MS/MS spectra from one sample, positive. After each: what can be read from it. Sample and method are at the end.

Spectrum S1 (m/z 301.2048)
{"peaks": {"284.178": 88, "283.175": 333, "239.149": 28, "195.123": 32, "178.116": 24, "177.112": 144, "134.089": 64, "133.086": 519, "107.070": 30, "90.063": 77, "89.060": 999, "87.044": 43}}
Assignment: Tentatively Hexaethylene glycol, OCCOCCOCCOCCOCCOCCO (C12H26O7, [M+NH4]+). What was isolated is the M+1 isotope of that ion. tR 1.0 min.

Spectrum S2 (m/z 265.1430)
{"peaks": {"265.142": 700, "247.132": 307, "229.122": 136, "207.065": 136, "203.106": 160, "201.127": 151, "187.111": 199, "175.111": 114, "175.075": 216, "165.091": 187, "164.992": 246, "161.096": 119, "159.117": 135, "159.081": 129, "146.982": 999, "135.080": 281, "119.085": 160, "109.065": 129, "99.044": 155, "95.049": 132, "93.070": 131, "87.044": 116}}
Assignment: Likely formula C15H20O4 ([M+H]+, ion C15H21O4+). tR 1.0 min.
Fragment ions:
- 87.044 C4H7O2+ (C11H14O2 lost)
- 93.070 C7H9+ (C8H12O4 lost)
- 95.049 C6H7O+ (C9H14O3 lost)
- 99.044 C5H7O2+ (C10H14O2 lost)
- 109.065 C7H9O+ (C8H12O3 lost)
- 119.085 C9H11+ (C6H10O4 lost)
- 135.080 C9H11O+ (C6H10O3 lost)
- 159.081 C11H11O+ (C4H10O3 lost)
- 159.117 C12H15+ (C3H6O4 lost)
- 161.096 C11H13O+ (C4H8O3 lost)
- 165.091 C10H13O2+ (C5H8O2 lost)
- 175.075 C11H11O2+ (C4H10O2 lost)
- 175.111 C12H15O+ (C3H6O3 lost)
- 187.111 C13H15O+ (C2H6O3 lost)
- 201.127 C14H17O+ (CH2O2 + H2O lost)
- 203.106 C13H15O2+ (C2H6O2 lost)
- 207.065 C11H11O4+ (C4H10 lost)
- 229.122 C15H17O2+ (2 H2O lost)
- 247.132 C15H19O3+ (H2O lost)
- 265.142 precursor

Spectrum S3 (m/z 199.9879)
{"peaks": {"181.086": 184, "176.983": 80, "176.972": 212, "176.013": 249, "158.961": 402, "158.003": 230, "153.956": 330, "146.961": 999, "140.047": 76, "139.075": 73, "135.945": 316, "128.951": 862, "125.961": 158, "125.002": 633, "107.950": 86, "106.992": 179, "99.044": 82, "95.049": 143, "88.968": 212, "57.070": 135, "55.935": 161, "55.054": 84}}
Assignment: Reads as iron adduct ion (FeC5H8N2O3+). tR 1.0 min.

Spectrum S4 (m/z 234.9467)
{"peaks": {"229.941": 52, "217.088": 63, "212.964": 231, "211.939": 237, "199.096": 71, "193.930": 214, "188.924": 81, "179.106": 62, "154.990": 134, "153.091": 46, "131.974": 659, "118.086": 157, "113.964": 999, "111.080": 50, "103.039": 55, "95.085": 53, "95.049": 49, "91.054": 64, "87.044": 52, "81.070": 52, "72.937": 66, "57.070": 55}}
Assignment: Likely inorganic or metal-containing ion. A better scan would help confirm this. tR 1.0 min.

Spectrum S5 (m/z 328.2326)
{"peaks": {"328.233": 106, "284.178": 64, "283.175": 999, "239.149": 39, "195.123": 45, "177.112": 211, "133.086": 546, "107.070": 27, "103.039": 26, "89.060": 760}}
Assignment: Tentatively CCOCCOCCOCCOCCOCCOCCO (C14H30O7, [M+NH4]+). Class: Organooxygen compounds. tR 1.0 min.
Fragment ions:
- 89.060 C4H9O2+
- 133.086 C6H13O3+ (C8H21NO4 lost)
- 177.112 C8H17O4+ (C6H17NO3 lost)
- 195.123 C8H19O5+ (C6H15NO2 lost)
- 283.175 C12H27O7+ (C2H7N lost)
- 328.233 precursor
Structure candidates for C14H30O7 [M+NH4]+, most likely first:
- CCOCCOCCOCCOCCOCCOCCO 0.63
- other 0.37

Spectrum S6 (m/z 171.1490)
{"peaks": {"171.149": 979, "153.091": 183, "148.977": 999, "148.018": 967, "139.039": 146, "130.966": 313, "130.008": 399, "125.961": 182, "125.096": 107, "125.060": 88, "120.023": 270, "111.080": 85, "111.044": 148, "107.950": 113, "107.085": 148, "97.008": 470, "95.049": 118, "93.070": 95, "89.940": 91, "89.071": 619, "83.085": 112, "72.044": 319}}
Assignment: Tentative composition C9H19N2O+. A better scan would help confirm this. Some main peaks are unassigned, so the spectrum may be mixed. tR 1.0 min.

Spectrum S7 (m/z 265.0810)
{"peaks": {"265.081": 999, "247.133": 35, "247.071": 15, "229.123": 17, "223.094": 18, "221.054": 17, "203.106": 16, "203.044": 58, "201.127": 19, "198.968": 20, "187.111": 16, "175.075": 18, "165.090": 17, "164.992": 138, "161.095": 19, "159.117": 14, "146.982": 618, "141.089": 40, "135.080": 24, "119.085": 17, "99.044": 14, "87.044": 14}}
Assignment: Tentatively 2-butoxyethyl 2-hydroxyethyl hydrogen phosphate, CCCCOCCOP(=O)(O)OCCO or a related isomer (C8H19O6P, [M+Na]+). tR 1.1 min.
Fragment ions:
- 141.089 C6H14NaO2+ (C2H5O4P lost)
- 146.982 C2H5NaO4P+ (C6H14O2 lost)
- 164.992 C2H7NaO5P+ (C6H12O lost)
- 203.044 C6H13NaO4P+ (C2H6O2 lost)
- 265.081 precursor
Structure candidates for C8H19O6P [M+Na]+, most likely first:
- 2-butoxyethyl 2-hydroxyethyl hydrogen phosphate, CCCCOCCOP(=O)(O)OCCO 0.42
- other 0.58

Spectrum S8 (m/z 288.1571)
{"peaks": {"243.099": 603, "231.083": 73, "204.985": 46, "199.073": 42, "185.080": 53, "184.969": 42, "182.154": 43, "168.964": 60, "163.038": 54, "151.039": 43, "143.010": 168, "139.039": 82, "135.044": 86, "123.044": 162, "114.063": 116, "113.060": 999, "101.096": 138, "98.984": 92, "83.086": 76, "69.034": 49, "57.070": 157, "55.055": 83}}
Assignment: Mass differences fit C2H7N to 243.099. By mass alone: 139.039 C7H7O3+, 123.044 C7H7O2+, 113.060 C6H9O2+, 101.096 C6H13O+, 83.086 C6H11+, 57.070 C4H9+, 55.055 C4H7+. tR 1.1 min.

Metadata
Source given for the study: built environment
Mass spectrometer: Q Exactive
Preparation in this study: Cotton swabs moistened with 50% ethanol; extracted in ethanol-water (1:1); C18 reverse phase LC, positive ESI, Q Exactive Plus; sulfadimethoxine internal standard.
Surface location: floor_addIfOfficeOrLab
Setting: teaching building
Material: metal surface swab
Method: C18 positive ESI Q Exactive Plus
Extract: 50% ethanol
Title: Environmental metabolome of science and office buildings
